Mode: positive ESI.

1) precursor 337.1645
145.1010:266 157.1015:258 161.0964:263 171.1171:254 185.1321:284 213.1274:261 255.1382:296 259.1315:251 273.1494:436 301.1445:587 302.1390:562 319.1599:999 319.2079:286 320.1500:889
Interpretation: Ion C18H25O6+, likely [M+H]+ of C18H24O6; structure open. RT = 4.6 min.
Peak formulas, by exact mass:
157.1015 C12H13+ loss of C6H12O6
161.0964 C11H13O+ loss of C7H12O5
171.1171 C13H15+ loss of C5H10O6
213.1274 C15H17O+ loss of C3H8O5
255.1382 C17H19O2+ loss of CH6O4
273.1494 C17H21O3+ loss of CH2O2 + H2O
301.1445 C18H21O4+ loss of 2 H2O

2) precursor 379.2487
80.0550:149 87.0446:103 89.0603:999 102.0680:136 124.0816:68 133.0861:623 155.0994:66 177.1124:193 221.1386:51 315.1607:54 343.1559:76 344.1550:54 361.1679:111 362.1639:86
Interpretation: Best ion formula, uncertain: C22H35O5+. RT = 5.0 min.
Peak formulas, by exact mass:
87.0446 C4H7O2+

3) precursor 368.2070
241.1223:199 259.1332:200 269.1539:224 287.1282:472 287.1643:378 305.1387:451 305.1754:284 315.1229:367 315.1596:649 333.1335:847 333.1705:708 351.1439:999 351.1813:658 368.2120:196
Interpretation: Ion C19H30NO6+, likely [M+NH4]+ of C19H26O6; structure open. RT = 5.0 min.
Peak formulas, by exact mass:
241.1223 C16H17O2+ loss of C3H13NO4
259.1332 C16H19O3+ loss of C3H11NO3
269.1539 C18H21O2+ loss of CH9NO4
287.1282 C17H19O4+ loss of C2H11NO2
287.1643 C18H23O3+ loss of CH7NO3
305.1387 C17H21O5+ loss of C2H9NO
305.1754 C18H25O4+ loss of CH5NO2
315.1596 C19H23O4+ loss of 2 H2O + NH3
333.1705 C19H25O5+ loss of H2O + NH3
351.1813 C19H27O6+ loss of NH3
368.2120 precursor

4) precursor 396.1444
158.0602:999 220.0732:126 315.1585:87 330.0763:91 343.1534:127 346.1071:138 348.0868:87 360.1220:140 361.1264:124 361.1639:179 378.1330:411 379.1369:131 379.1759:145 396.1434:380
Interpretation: Ion C22H22NO6+, likely [M+H]+ of C22H21NO6; structure open. RT = 4.8 min

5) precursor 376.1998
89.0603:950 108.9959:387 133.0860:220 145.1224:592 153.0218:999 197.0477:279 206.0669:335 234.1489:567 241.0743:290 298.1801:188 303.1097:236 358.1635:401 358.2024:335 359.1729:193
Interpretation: Ranked ion formulas (unconfirmed): C16H31N3O5P+ 0.19. By mass alone: 145.1224 C8H17O2+, 89.0603 C4H9O2+. RT = 4.9 min

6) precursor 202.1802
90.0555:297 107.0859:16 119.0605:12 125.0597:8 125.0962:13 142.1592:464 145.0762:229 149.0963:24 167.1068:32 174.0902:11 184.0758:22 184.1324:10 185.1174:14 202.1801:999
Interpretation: Best ion formula, uncertain: C11H24NO2+. This spectrum alone may not be enough to confirm it. RT = 5.1 min.
Peak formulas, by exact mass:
90.0555 C3H8NO2+ loss of C8H16
142.1592 C9H20N+ loss of C2H4O2
202.1801 precursor

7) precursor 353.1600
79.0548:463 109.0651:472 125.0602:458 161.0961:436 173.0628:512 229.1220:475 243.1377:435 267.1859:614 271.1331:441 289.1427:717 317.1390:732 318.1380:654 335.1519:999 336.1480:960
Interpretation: Ion C18H25O7+, likely [M+H]+ of C18H24O7; structure open. RT = 4.7 min.
Peak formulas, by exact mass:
79.0548 C6H7+
109.0651 C7H9O+
125.0602 C7H9O2+
161.0961 C11H13O+ loss of C7H12O6
271.1331 C17H19O3+ loss of CH6O4
317.1390 C18H21O5+ loss of 2 H2O

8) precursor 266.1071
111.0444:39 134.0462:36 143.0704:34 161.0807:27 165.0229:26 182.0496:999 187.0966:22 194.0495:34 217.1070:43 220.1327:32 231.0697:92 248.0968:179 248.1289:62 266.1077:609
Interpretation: Likely CSc1nc(NCC=C(C)CO)c2[nH]cnc2n1 (C11H15N5OS, [M+H]+). Class: Imidazopyrimidines. RT = 4.7 min.
Peak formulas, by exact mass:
182.0496 C6H8N5S+ loss of C5H8O
231.0697 C11H11N4S+ loss of H2O + NH3
248.0968 C11H14N5S+ loss of H2O
266.1077 precursor
Structure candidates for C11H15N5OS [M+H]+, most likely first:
77% CSc1nc(NCC=C(C)CO)c2[nH]cnc2n1
23% not listed

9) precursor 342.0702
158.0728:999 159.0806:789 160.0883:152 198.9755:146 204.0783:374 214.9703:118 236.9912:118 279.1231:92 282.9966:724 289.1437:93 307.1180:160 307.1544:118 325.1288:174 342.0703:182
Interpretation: Best ion formula, uncertain: C15H21BrNO3+. RT = 4.4 min.
Peak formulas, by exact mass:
158.0728 C11H10O+•
159.0806 C11H11O+ loss of C4H10BrNO2
160.0883 C11H12O+•
198.9755 C8H8BrO+ loss of C7H13NO2
204.0783 C12H12O3+•
214.9703 C8H8BrO2+ loss of C7H13NO
236.9912 C11H10BrO+ loss of C4H11NO2
282.9966 C12H12BrO3+ loss of C3H9N
342.0703 precursor

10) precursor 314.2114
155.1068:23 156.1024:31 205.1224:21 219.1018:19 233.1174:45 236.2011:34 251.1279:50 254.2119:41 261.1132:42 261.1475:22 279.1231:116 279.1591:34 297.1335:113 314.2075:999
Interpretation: By mass alone: 156.1024 C8H14NO2+, 155.1068 C9H15O2+. RT = 5.0 min

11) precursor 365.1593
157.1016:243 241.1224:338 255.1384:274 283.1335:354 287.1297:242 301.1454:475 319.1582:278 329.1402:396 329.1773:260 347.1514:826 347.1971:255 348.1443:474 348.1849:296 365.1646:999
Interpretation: Ion C19H25O7+, likely [M+H]+ of C19H24O7; structure open. RT = 4.7 min.
Peak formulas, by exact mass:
157.1016 C12H13+
241.1224 C16H17O2+ loss of C3H8O5
255.1384 C17H19O2+ loss of C2H6O5
283.1335 C18H19O3+ loss of CH6O4
287.1297 C17H19O4+ loss of C2H6O3
301.1454 C18H21O4+ loss of CH2O2 + H2O
329.1402 C19H21O5+ loss of 2 H2O
365.1646 precursor

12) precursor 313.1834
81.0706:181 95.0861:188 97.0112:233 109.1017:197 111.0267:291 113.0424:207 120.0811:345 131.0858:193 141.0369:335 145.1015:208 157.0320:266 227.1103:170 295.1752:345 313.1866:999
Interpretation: By mass alone: 109.1017 C8H13+, 95.0861 C7H11+, 81.0706 C6H9+. RT = 4.5 min

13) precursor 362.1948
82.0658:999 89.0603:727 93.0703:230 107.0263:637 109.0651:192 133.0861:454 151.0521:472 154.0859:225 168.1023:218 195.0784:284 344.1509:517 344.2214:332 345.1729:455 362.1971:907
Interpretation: Best ion formula, uncertain: C14H33ClNO7+. This scan alone may not settle the call. RT = 4.8 min.
Peak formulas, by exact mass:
89.0603 C4H9O2+
93.0703 C7H9+
107.0263 C4H8ClO+
109.0651 C7H9O+
151.0521 C6H12ClO2+
154.0859 C8H12NO2+
168.1023 C9H14NO2+ loss of C5H19ClO5
195.0784 C8H16ClO3+ loss of C6H17NO4
362.1971 precursor

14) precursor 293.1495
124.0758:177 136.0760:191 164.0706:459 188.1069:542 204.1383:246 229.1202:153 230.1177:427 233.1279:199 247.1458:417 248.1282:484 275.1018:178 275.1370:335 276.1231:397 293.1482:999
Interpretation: Losses from the precursor: NH3 to 276.1231, CH3NO to 248.1282, CH2O2 to 247.1458. By mass alone: 136.0760 C8H10NO+, 124.0758 C7H10NO+. RT = 4.8 min

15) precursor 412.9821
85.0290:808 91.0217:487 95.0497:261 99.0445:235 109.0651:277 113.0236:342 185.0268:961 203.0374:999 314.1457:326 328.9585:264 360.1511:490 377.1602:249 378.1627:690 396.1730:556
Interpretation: By mass alone: 113.0236 C5H5O3+, 109.0651 C7H9O+, 99.0445 C5H7O2+, 95.0497 C6H7O+, 85.0290 C4H5O2+. RT = 4.5 min

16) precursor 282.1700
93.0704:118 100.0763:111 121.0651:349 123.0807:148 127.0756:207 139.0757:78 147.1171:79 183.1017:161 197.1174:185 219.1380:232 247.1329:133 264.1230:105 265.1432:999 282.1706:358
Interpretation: Ion C15H24NO4+, likely [M+NH4]+ of C15H20O4; structure open. RT = 4.4 min.
Peak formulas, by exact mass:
93.0704 C7H9+ loss of C8H15NO4
121.0651 C8H9O+ loss of C7H15NO3
123.0807 C8H11O+ loss of C7H13NO3
127.0756 C7H11O2+ loss of C8H13NO2
139.0757 C8H11O2+ loss of C7H13NO2
147.1171 C11H15+ loss of C4H9NO4
183.1017 C10H15O3+ loss of C5H9NO
197.1174 C11H17O3+ loss of C4H7NO
219.1380 C14H19O2+ loss of CH5NO2
247.1329 C15H19O3+ loss of H2O + NH3
282.1706 precursor

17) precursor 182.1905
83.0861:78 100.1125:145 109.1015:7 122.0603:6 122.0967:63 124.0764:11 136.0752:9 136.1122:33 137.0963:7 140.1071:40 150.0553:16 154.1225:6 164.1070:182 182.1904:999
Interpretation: Ion formula C12H24N+; adduct and structure open. RT = 4.7 min

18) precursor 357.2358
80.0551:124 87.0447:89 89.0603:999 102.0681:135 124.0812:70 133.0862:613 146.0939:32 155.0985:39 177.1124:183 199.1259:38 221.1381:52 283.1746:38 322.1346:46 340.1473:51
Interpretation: By mass alone: 89.0603 C4H9O2+, 87.0447 C4H7O2+. RT = 4.9 min

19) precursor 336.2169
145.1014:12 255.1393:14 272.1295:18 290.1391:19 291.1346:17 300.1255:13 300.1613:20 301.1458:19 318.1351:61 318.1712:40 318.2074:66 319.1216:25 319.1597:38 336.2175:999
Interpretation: Best ion formula, uncertain: C19H30NO4+. RT = 4.5 min

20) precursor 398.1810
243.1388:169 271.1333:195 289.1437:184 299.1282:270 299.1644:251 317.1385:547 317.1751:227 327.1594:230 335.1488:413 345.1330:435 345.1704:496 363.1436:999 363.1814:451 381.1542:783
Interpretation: Ion C19H28NO8+, likely [M+NH4]+ of C19H24O8; structure open. RT = 5.1 min

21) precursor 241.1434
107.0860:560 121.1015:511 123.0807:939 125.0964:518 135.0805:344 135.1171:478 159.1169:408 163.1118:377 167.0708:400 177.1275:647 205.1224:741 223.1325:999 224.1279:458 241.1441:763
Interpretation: Ion C13H21O4+, likely [M+H]+ of C13H20O4; structure open. RT = 4.6 min.
Peak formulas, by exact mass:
107.0860 C8H11+ loss of C5H10O4
123.0807 C8H11O+ loss of C5H10O3
125.0964 C8H13O+ loss of C5H8O3
135.0805 C9H11O+ loss of C4H10O3
135.1171 C10H15+ loss of C3H6O4
159.1169 C12H15+ loss of CH6O4
163.1118 C11H15O+ loss of C2H6O3
167.0708 C9H11O3+ loss of C4H10O
177.1275 C12H17O+ loss of CH2O2 + H2O
205.1224 C13H17O2+ loss of 2 H2O
241.1441 precursor

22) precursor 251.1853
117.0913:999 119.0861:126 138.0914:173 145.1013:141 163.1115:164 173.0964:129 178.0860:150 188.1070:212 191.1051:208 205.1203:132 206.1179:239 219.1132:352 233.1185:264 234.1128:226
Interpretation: By mass alone: 138.0914 C8H12NO+, 119.0861 C9H11+, 117.0913 C6H13O2+. RT = 4.6 min

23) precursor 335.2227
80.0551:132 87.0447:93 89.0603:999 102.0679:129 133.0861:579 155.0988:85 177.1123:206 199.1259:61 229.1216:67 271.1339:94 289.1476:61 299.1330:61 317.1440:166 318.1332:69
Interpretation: Ion C20H31O4+, likely [M+H]+ of C20H30O4; structure open. RT = 4.7 min.
Peak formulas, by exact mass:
87.0447 C4H7O2+

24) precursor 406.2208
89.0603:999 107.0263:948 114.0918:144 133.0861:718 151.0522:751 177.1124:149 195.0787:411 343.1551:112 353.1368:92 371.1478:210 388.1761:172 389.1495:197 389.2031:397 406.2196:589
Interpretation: [M+NH4]+ of C16H33ClO8; best candidate, uncertain: OCCOCCOCCOCCOCCOCCOCCOCCCl. Class: Organooxygen compounds. RT = 5.1 min.
Peak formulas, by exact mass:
89.0603 C4H9O2+
107.0263 C4H8ClO+
151.0522 C6H12ClO2+
177.1124 C8H17O4+
195.0787 C8H16ClO3+
406.2196 precursor
Structure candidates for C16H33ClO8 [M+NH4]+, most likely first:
64% OCCOCCOCCOCCOCCOCCOCCOCCCl
36% not listed

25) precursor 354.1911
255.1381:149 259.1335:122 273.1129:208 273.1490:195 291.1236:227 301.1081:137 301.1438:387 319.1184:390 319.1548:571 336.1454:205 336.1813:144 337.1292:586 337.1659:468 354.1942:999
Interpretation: Ion formula C18H28NO6+; adduct and structure open. RT = 4.3 min.
Peak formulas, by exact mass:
255.1381 C17H19O2+ loss of CH9NO4
259.1335 C16H19O3+ loss of C2H9NO3
273.1129 C16H17O4+ loss of C2H11NO2
273.1490 C17H21O3+ loss of CH7NO3
291.1236 C16H19O5+ loss of C2H9NO
301.1438 C18H21O4+ loss of 2 H2O + NH3
319.1548 C18H23O5+ loss of H2O + NH3
336.1813 C18H26NO5+ loss of H2O
337.1659 C18H25O6+ loss of NH3
354.1942 precursor

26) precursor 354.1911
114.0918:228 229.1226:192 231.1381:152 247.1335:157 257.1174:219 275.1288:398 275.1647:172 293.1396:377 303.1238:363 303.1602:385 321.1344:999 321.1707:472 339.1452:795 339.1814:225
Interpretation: Best ion formula, uncertain: C18H28NO6+. RT = 4.9 min

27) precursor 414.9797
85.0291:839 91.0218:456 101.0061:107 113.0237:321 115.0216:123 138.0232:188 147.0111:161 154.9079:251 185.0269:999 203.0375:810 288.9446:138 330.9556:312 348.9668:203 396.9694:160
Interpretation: Losses from the precursor: H2O to 396.9694. By mass alone: 113.0237 C5H5O3+, 85.0291 C4H5O2+. RT = 4.5 min

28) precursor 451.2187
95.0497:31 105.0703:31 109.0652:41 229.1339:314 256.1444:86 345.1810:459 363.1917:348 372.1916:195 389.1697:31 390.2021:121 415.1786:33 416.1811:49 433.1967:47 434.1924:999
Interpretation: Best ion formula, uncertain: C21H31N4O7+. RT = 5.1 min.
Peak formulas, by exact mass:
109.0652 C7H9O+
229.1339 C14H17N2O+
256.1444 C15H18N3O+ loss of C6H13NO6
345.1810 C19H25N2O4+ loss of C2H6N2O3
363.1917 C19H27N2O5+ loss of C2H4N2O2
372.1916 C17H28N2O7+•
434.1924 C21H28N3O7+ loss of NH3

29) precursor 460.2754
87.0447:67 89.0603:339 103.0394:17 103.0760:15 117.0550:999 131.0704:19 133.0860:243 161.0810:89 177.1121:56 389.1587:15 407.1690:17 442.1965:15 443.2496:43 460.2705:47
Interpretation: Likely COC(=O)COCCOCCOCCOCCOCCOCCOCCOCCO (C19H38O11, [M+NH4]+). Class: Carboxylic acids and derivatives. RT = 4.6 min.
Peak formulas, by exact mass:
87.0447 C4H7O2+
89.0603 C4H9O2+
117.0550 C5H9O3+
161.0810 C7H13O4+
177.1121 C8H17O4+
443.2496 C19H39O11+ loss of NH3
Structure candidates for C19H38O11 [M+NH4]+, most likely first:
74% COC(=O)COCCOCCOCCOCCOCCOCCOCCOCCO
5% O=C(O)CCOCCOCCOCCOCCOCCOCCOCCOCCO
21% not listed

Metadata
Source given for the study: environmental samples
Mass spectrometer: Q Exactive
This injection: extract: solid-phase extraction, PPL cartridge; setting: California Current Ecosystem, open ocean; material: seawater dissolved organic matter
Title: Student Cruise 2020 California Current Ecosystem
